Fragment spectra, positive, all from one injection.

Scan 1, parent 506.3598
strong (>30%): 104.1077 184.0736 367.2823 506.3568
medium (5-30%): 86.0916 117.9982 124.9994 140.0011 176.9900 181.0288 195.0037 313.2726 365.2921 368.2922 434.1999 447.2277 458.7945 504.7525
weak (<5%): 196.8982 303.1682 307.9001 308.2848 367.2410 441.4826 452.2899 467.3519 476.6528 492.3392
The ion is C26H53NO6P+. Retention time: 298 s.

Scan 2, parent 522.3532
strong (>30%): 184.0729 339.2876 522.3571
medium (5-30%): 89.0348 104.1087 113.0944 125.0005 136.9216 155.0076 166.0603 253.9991 282.8481 318.9542 329.1955 353.1269 395.4843 397.1347 406.9491 410.1194 419.2528 433.2032 471.0090 481.7598 503.2127 504.3509 506.2934 507.4950 519.3503
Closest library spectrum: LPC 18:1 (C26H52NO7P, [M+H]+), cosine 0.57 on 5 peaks; too weak to name it. Retention time: 299 s.

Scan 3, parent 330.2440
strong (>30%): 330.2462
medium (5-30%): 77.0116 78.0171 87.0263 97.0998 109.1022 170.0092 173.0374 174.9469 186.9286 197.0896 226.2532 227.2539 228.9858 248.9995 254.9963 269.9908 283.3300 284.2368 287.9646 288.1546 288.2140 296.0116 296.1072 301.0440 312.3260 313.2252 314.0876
Ion formula probably C18H36NO2S+. This scan alone may not settle the call. Retention time: 302 s.

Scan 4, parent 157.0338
strong (>30%): 79.0209 [C2H7OS+] 146.0076
medium (5-30%): 114.9588 115.9642 116.0049 125.0103 125.0521 134.9803 147.0013 157.0372
Ion formula probably C4H13O2S2+. Retention time: 318 s.

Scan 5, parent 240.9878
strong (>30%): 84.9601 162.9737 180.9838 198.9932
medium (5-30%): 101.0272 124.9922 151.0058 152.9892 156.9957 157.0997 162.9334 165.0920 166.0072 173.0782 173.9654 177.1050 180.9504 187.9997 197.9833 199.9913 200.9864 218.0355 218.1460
Likely inorganic or metal-containing ion. Retention time: 319 s.

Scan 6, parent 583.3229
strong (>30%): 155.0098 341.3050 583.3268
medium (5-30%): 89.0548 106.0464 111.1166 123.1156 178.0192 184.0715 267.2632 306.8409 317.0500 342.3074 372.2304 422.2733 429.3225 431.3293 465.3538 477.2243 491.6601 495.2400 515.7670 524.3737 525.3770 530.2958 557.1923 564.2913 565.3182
By mass alone: 123.1156 C9H15+, 111.1166 C8H15+. Retention time: 330 s.

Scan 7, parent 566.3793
strong (>30%): 184.0726 [C5H15NO4P+] 566.3812 [C28H57NO8P+ (precursor)]
medium (5-30%): 124.9989 [C2H6O4P+] 145.1097 185.0486 201.1070 210.9691 264.2705 293.0748 322.8983 324.3778 341.2263 341.3013 371.2420 396.9325 400.8769 454.9694 465.2303 471.2055 477.2157 494.7489 495.2383 504.9127 508.6162 511.1855 550.6075 564.2014 564.2640
Ion formula probably C28H57NO8P+. Likely class: Glycerophospholipids. Retention time: 349 s.

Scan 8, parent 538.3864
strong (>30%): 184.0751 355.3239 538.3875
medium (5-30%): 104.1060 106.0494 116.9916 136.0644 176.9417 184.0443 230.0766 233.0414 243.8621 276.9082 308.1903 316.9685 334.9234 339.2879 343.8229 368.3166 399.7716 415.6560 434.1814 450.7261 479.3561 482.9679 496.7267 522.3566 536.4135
Ion C27H57NO7P+, likely [M+H]+ of C27H56NO7P; structure open. Retention time: 361 s.

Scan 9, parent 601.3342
strong (>30%): 341.3030 [C21H41O3+] 342.3085 583.3268
medium (5-30%): 95.0858 [C7H11+] 135.1176 157.0032 159.1209 184.0762 255.9743 341.2336 385.1099 418.3332 421.2512 455.2817 465.2100 [C17H38O12P+] 526.9504 558.3123 565.3237 568.5087 575.9337
weak (<5%): 287.2322 322.2440 336.1649 424.7135 442.8436 461.7484 482.9756 588.2822
Tentatively the lipid LPI 18:0 (C27H53O12P, [M+H]+). This scan alone may not settle the call. Retention time: 363 s.

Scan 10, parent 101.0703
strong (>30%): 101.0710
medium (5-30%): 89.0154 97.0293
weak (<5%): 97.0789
Ion formula probably C4H9N2O+. This scan alone may not settle the call. Retention time: 427 s.

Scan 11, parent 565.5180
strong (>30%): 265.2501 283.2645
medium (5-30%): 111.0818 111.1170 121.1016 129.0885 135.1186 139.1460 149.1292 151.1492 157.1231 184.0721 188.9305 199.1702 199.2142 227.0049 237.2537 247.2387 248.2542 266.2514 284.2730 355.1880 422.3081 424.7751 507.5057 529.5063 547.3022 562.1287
The ion is C36H69O4+. Retention time: 479 s.

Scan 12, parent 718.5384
strong (>30%): 184.0720 [C5H15NO4P+] 577.5237 578.5195
medium (5-30%): 123.1108 125.0047 168.0643 [C8H10NO3+] 185.0761 204.0863 [C8H14NO5+] 263.7453 264.2673 [C18H34N+] 308.2882 313.2776 378.2746 [C19H41NO4P+] 411.2663 718.5391 [C39H77NO8P+ (precursor)]
weak (<5%): 126.0544 [C6H8NO2+] 127.0589 145.0520 339.2841 534.2715 575.4939 580.5262 716.1527 716.5167 716.5707
The ion is C39H77NO8P+. Likely class: Glycerophospholipids. Retention time: 506 s.

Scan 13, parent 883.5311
strong (>30%): 341.3047 [C21H41O3+] 627.5355 [C41H71O4+] 628.5380
medium (5-30%): 147.1147 184.0708 267.2682 [C18H35O+] 283.0184 [C6H13NaO9P+] 305.9801 306.9871 623.5042 624.5203 625.5240 [C36H75NaO4P+] 626.5029 629.5404 880.4805 881.4907 883.5293 [C45H81NaO13P+ (precursor)]
weak (<5%): 155.1840 175.1428 282.2825 313.2880 [C23H37+] 359.2516 478.3542 555.3275 599.5011 628.4067 880.6526
Ion formula probably C45H81NaO13P+. The call may need more than this one scan. Retention time: 527 s.

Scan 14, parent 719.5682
strong (>30%): 184.0726 [C5H15NO4P+]
medium (5-30%): 185.0755 264.2677 [C18H34N+] 265.2689 577.5162 [C37H69O4+] 699.5589 719.5717 [C39H80N2O7P+ (precursor)]
weak (<5%): 146.9844 [C4H4O4P+] 537.5068
Tentatively the lipid SM 34:1;O3 (C39H79N2O7P, [M+H]+). Retention time: 637 s.

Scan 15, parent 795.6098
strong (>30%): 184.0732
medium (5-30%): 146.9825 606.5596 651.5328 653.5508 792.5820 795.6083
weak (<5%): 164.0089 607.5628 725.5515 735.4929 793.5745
Ion formula probably C46H85NO7P+. The selected precursor is its M+1 isotope peak. Retention time: 639 s.

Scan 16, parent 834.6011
strong (>30%): 184.0723 [C5H15NO4P+]
medium (5-30%): 146.9822 207.9979 575.5043 649.5162 651.5354 653.5526 773.5074 832.5851 834.5961 [C48H85NO8P+ (precursor)]
weak (<5%): 650.5242 652.5429
Likely the lipid PC 40:6 (C48H84NO8P, [M+H]+). Retention time: 669 s.

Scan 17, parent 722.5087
strong (>30%): 184.0723 [C5H15NO4P+]
medium (5-30%): 146.9799 185.0747 279.2699 337.2786 359.2591 [C26H33N+•] 542.4964 578.5247 581.4905 [C39H65O3+] 583.5068 [C39H67O3+] 666.4821 [C38H69NO6P+] 719.5386 719.5873 720.5815
weak (<5%): 93.0723 95.0863 124.9990 [C2H6O4P+] 186.0776 266.2755 720.4771
Ion formula probably C41H73NO7P+. Likely class: Glycerophospholipids. Retention time: 678 s.

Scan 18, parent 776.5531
strong (>30%): 184.0727 [C5H15NO4P+]
medium (5-30%): 146.9809 185.0765 385.2747 637.5564 [C43H73O3+] 773.5912 774.5502 774.5942 776.5557 [C45H79NO7P+ (precursor)]
weak (<5%): 392.2969 772.5829
Ion formula probably C45H79NO7P+. Retention time: 679 s.

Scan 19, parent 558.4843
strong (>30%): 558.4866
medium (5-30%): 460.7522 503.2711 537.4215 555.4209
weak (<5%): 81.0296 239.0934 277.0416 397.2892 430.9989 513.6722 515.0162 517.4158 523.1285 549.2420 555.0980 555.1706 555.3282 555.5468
The ion is C34H65NNaO3+. Another ion of the same compound would help confirm this. Retention time: 692 s.

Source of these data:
Organism: Mus musculus
Mass spectrometer: maXis
Title: CalTech murine model autism study
Keywords: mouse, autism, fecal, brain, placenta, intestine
